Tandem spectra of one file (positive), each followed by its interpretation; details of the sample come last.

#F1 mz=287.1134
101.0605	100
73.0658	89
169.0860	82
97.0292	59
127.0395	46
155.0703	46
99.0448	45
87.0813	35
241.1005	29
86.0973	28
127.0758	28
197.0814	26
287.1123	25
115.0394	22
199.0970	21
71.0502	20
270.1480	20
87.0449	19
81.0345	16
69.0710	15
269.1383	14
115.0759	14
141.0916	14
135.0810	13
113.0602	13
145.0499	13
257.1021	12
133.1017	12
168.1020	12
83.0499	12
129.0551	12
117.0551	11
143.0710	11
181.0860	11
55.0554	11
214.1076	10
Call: By mass alone: 143.0710 C7H11O3+, 141.0916 C8H13O2+, 135.0810 C9H11O+, 129.0551 C6H9O3+, 127.0758 C7H11O2+, 127.0395 C6H7O3+, 117.0551 C5H9O3+, 115.0759 C6H11O2+, 115.0394 C5H7O3+, 113.0602 C6H9O2+, 101.0605 C5H9O2+, 99.0448 C5H7O2+, 97.0292 C5H5O2+, 87.0813 C5H11O+, 87.0449 C4H7O2+, 86.0973 C5H12N+, 83.0499 C5H7O+, 81.0345 C5H5O+, 73.0658 C4H9O+, 71.0502 C4H7O+. Often a marker: 86.0973 (leucine or isoleucine immonium); isomers are possible. Formula candidates: C14H15N4O3+, score 0.44. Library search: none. Elutes at 326 s.

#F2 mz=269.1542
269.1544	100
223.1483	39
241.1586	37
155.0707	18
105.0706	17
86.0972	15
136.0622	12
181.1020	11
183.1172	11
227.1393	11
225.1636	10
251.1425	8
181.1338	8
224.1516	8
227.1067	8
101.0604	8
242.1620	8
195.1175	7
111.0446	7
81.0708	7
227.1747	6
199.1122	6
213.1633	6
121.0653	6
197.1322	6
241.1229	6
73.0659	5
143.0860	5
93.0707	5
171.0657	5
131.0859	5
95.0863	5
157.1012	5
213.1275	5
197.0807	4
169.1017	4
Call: Mass differences fit C2H4 to 241.1229. By mass alone: 169.1017 C13H13+, 157.1012 C12H13+, 143.0860 C11H11+, 136.0622 C5H6N5+, 131.0859 C10H11+, 121.0653 C8H9O+, 111.0446 C6H7O2+, 105.0706 C8H9+, 95.0863 C7H11+, 93.0707 C7H9+, 86.0972 C5H12N+, 81.0708 C6H9+. Often a marker: 136.0622 (protonated adenine), 86.0972 (leucine or isoleucine immonium); isomers are possible. Formula: undetermined. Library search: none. Elutes at 327 s.

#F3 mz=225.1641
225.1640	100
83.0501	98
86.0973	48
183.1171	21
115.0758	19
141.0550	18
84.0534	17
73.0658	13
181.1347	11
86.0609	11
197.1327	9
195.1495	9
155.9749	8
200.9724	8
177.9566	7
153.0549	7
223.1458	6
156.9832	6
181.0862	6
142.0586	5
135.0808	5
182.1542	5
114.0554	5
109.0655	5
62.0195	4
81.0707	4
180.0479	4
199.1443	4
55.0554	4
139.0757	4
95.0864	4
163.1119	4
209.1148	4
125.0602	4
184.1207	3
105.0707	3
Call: Mass differences fit C3H6 to 183.1171. Formula: undetermined. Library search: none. Elutes at 329 s.

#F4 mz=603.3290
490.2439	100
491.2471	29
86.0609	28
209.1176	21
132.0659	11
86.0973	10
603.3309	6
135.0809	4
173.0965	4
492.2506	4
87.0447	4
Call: By mass alone: 132.0659 C5H10NO3+, 86.0973 C5H12N+, 86.0609 C4H8NO+. Formula: undetermined. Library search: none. Elutes at 327 s.

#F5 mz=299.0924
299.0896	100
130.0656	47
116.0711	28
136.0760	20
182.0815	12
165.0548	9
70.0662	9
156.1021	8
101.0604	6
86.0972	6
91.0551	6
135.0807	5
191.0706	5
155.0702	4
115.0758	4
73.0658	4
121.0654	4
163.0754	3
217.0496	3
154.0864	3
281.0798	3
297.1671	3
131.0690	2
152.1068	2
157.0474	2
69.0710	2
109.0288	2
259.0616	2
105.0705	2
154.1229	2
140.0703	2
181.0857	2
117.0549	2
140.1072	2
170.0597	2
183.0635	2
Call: By mass alone: 136.0760 C8H10NO+, 135.0807 C9H11O+, 130.0656 C9H8N+, 121.0654 C8H9O+, 116.0711 C5H10NO2+, 115.0758 C6H11O2+, 101.0604 C5H9O2+, 91.0551 C7H7+, 86.0972 C5H12N+. Often a marker: 136.0760 (tyrosine immonium), 130.0656 (indole methylene); isomers are possible. Formula: undetermined. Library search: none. Elutes at 324 s.

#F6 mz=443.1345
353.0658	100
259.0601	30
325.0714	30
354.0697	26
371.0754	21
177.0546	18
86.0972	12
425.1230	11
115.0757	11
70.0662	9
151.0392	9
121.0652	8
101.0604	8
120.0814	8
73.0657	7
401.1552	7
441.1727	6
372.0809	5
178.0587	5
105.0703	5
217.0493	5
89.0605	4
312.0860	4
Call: By mass alone: 121.0652 C8H9O+, 120.0814 C8H10N+, 115.0757 C6H11O2+, 101.0604 C5H9O2+, 86.0972 C5H12N+, 73.0657 C4H9O+. Formula candidates: C20H23F3N2O4P+, score 0.17. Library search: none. Elutes at 326 s.

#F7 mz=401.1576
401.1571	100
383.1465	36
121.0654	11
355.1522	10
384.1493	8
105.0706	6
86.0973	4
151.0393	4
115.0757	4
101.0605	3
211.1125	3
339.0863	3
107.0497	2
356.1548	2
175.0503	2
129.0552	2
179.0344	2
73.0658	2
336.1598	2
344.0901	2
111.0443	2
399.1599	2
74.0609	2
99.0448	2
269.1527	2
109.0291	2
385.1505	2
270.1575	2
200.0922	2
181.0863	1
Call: Mass differences fit CH2O2 to 355.1522. By mass alone: 129.0552 C6H9O3+, 121.0654 C8H9O+, 115.0757 C6H11O2+, 111.0443 C6H7O2+, 107.0497 C7H7O+, 105.0706 C8H9+, 101.0605 C5H9O2+, 99.0448 C5H7O2+, 86.0973 C5H12N+, 74.0609 C3H8NO+. Formula: undetermined. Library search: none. Elutes at 329 s.

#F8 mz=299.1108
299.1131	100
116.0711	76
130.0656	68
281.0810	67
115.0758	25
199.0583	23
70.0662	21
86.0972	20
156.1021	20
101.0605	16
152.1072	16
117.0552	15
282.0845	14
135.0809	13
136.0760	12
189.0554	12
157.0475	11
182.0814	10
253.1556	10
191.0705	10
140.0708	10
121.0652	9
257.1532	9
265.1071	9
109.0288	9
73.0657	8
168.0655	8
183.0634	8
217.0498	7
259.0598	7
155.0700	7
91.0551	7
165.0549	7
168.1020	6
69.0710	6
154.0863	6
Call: By mass alone: 136.0760 C8H10NO+, 135.0809 C9H11O+, 130.0656 C9H8N+, 121.0652 C8H9O+, 117.0552 C5H9O3+, 116.0711 C5H10NO2+, 115.0758 C6H11O2+, 109.0288 C6H5O2+, 101.0605 C5H9O2+, 91.0551 C7H7+, 86.0972 C5H12N+, 73.0657 C4H9O+. Often a marker: 136.0760 (tyrosine immonium), 130.0656 (indole methylene), 86.0972 (leucine or isoleucine immonium); isomers are possible. Formula: undetermined. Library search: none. Elutes at 327 s.

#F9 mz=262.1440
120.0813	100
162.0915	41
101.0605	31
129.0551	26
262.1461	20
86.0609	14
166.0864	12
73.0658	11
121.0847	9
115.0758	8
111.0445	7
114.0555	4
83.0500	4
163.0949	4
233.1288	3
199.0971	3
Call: Likely formula C15H19NO3 ([M+H]+, ion C15H20NO3+). Class: Carboxylic acids and derivatives. Estimated probability 0.85. Elutes at 330 s.
Annotated peaks: 73.0658 C4H9O+ | 86.0609 C4H8NO+ | 101.0605 C5H9O2+ | 111.0445 C6H7O2+ | 114.0555 C5H8NO2+ | 115.0758 C6H11O2+ | 120.0813 C8H10N+ | 129.0551 C6H9O3+ | 162.0915 C10H12NO+ | 166.0864 C9H12NO2+ (loss of C6H8O) | 262.1461 precursor

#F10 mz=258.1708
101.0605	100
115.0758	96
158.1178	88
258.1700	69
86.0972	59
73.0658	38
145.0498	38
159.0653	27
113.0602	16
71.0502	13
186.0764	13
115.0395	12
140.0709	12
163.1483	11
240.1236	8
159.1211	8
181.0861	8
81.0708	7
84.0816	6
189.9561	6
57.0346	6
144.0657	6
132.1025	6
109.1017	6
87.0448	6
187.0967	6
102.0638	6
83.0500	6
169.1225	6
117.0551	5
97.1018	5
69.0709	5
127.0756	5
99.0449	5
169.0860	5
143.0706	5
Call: By mass alone: 144.0657 C6H10NO3+, 132.1025 C6H14NO2+, 117.0551 C5H9O3+, 115.0758 C6H11O2+, 115.0395 C5H7O3+, 113.0602 C6H9O2+, 109.1017 C8H13+, 101.0605 C5H9O2+, 99.0449 C5H7O2+, 97.1018 C7H13+, 87.0448 C4H7O2+, 86.0972 C5H12N+, 84.0816 C5H10N+, 83.0500 C5H7O+, 81.0708 C6H9+, 73.0658 C4H9O+. Often a marker: 86.0972 (leucine or isoleucine immonium); isomers are possible. Formula candidates: C13H24NO4+, score 0.44. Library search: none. Elutes at 325 s.

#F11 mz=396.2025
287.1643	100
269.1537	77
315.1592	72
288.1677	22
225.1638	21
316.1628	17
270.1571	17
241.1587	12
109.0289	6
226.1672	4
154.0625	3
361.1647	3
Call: Likely formula C20H26O7 ([M+NH4]+, ion C20H30NO7+). Estimated probability 0.87. Elutes at 328 s.
Annotated peaks: 109.0289 C6H5O2+ | 225.1638 C17H21+ | 241.1587 C17H21O+ | 269.1537 C18H21O2+ | 287.1643 C18H23O3+ | 315.1592 C19H23O4+ (loss of CH7NO3)

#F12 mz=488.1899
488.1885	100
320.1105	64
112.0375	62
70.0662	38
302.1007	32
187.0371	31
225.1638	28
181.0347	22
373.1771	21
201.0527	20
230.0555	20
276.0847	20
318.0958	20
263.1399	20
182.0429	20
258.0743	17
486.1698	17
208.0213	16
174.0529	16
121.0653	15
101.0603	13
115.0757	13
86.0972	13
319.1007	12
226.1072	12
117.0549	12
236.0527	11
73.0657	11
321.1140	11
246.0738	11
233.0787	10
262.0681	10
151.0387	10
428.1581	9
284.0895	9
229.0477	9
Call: Best ion formula, uncertain: C23H31NNaO9+. Estimated probability 0.54. Elutes at 328 s.
Annotated peaks: 70.0662 C4H8N+ | 73.0657 C4H9O+ | 86.0972 C5H12N+ | 101.0603 C5H9O2+ | 112.0375 C3H7NNaO2+ | 115.0757 C6H11O2+ | 117.0549 C5H9O3+ | 121.0653 C8H9O+ | 151.0387 C8H7O3+ | 174.0529 C8H9NNaO2+ | 181.0347 C5H9O7+ | 182.0429 C6H9NNaO4+ | 187.0371 C9H8NaO3+ | 201.0527 C10H10NaO3+ | 208.0213 C7H7NNaO5+ | 225.1638 C17H21+ | 226.1072 C11H16NO4+ | 229.0477 C11H10NaO4+ | 230.0555 C11H11NaO4+• | 233.0787 C11H14NaO4+ | 236.0527 C9H11NNaO5+ | 246.0738 C11H13NNaO4+ | 258.0743 C12H13NNaO4+ | 262.0681 C11H13NNaO5+ | 276.0847 C12H15NNaO5+ | 284.0895 C14H15NNaO4+ | 302.1007 C14H17NNaO5+ | 318.0958 C14H17NNaO6+ | 319.1007 C11H20NaO9+ | 320.1105 C14H19NNaO6+ | 488.1885 precursor

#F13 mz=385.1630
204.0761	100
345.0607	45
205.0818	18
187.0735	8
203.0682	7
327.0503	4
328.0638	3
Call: Best ion formula, uncertain: C20H26NaO6+. Estimated probability 0.51. Elutes at 326 s.
Annotated peaks: 187.0735 C10H12NaO2+ | 203.0682 C10H12NaO3+ | 204.0761 C10H13NaO3+•

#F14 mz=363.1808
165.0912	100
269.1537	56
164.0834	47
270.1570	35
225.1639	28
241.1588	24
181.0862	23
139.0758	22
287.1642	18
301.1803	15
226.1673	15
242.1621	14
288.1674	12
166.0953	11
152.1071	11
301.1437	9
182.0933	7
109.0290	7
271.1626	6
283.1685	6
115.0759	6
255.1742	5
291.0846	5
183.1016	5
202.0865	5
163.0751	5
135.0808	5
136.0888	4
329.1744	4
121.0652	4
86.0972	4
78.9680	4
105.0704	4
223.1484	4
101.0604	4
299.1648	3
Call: Best ion formula, uncertain: C20H27O6+. Estimated probability 0.84. Elutes at 329 s.
Annotated peaks: 109.0290 C6H5O2+ | 115.0759 C6H11O2+ | 121.0652 C8H9O+ | 135.0808 C9H11O+ | 139.0758 C8H11O2+ | 163.0751 C10H11O2+ | 164.0834 C10H12O2+• | 165.0912 C10H13O2+ | 181.0862 C10H13O3+ | 183.1016 C10H15O3+ | 225.1639 C17H21+ | 241.1588 C17H21O+ | 255.1742 C18H23O+ | 269.1537 C18H21O2+ (loss of C2H6O4) | 287.1642 C18H23O3+ (loss of C2H4O3) | 301.1437 C18H21O4+ (loss of C2H6O2) | 301.1803 C19H25O3+ (loss of CH2O3)

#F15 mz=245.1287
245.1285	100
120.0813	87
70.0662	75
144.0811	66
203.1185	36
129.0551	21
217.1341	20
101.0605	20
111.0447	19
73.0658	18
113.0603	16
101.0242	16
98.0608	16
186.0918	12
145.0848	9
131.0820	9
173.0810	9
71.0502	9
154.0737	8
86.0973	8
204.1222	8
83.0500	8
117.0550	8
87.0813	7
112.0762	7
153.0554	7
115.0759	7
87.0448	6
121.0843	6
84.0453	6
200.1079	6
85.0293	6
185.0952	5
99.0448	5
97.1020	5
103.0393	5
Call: Likely cyclo(L-Phe-D-Pro), O=C1NC(Cc2ccccc2)C(=O)N2CCCC12 or a close isomer (C14H16N2O2, [M+H]+). Class: Carboxylic acids and derivatives. Estimated probability 0.77. Elutes at 330 s.
Annotated peaks: 70.0662 C4H8N+ | 71.0502 C4H7O+ | 73.0658 C4H9O+ | 83.0500 C5H7O+ | 84.0453 C4H6NO+ | 85.0293 C4H5O2+ | 86.0973 C5H12N+ | 87.0448 C4H7O2+ | 87.0813 C5H11O+ | 97.1020 C7H13+ | 98.0608 C5H8NO+ | 99.0448 C5H7O2+ | 101.0605 C5H9O2+ | 111.0447 C6H7O2+ | 112.0762 C6H10NO+ | 113.0603 C6H9O2+ | 115.0759 C6H11O2+ | 120.0813 C8H10N+ | 131.0820 C5H11N2O2+ | 144.0811 C10H10N+ | 186.0918 C12H12NO+ (loss of C2H5NO) | 200.1079 C13H14NO+ (loss of CH3NO) | 203.1185 C12H15N2O+ (loss of C2H2O) | 217.1341 C13H17N2O+ (loss of CO) | 245.1285 precursor
Candidates for C14H16N2O2 [M+H]+, with the chance of each: cyclo(L-Phe-D-Pro), O=C1NC(Cc2ccccc2)C(=O)N2CCCC12, p=77% | O=C1NC(c2ccccc2)CC(=O)N2CCCC12, p=7% | O=C1NC(=O)C(Cc2ccccc2)N2CCCC12, p=5% | O=C1NC(=O)N2CCCC2C1Cc1ccccc1, p=3% | something else, p=8%

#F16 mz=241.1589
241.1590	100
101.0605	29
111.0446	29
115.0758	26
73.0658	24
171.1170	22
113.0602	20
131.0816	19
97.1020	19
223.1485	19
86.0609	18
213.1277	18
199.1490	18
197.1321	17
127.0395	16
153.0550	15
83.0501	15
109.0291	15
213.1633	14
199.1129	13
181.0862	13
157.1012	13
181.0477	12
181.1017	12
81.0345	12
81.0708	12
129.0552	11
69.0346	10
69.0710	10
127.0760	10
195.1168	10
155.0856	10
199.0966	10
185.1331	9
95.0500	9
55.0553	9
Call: Best ion formula, uncertain: C17H21O+. Possibly formed in the source. Estimated probability 0.53. Elutes at 329 s.
Annotated peaks: 55.0553 C4H7+ | 69.0346 C4H5O+ | 69.0710 C5H9+ | 73.0658 C4H9O+ | 81.0345 C5H5O+ | 81.0708 C6H9+ | 83.0501 C5H7O+ | 95.0500 C6H7O+ | 97.1020 C7H13+ | 155.0856 C12H11+ (loss of C5H10O) | 157.1012 C12H13+ (loss of C5H8O) | 171.1170 C13H15+ (loss of C4H6O) | 181.1017 C14H13+ (loss of C3H8O) | 185.1331 C14H17+ (loss of C3H4O) | 195.1168 C15H15+ (loss of C2H6O) | 197.1321 C15H17+ (loss of C2H4O) | 199.1129 C14H15O+ (loss of C3H6) | 199.1490 C15H19+ (loss of C2H2O) | 213.1277 C15H17O+ (loss of C2H4) | 213.1633 C16H21+ (loss of CO) | 223.1485 C17H19+ (loss of H2O) | 241.1590 precursor

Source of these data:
Species: Fusarium fujikuroi
MS platform: Q Exactive
Treatment: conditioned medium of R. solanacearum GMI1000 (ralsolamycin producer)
Material: culture extract
Medium: low-nitrogen ICI medium (6 mM NH4NO3)
Dataset: Fusarium
Keywords: Co-Culture 10% ICI 100% ICI
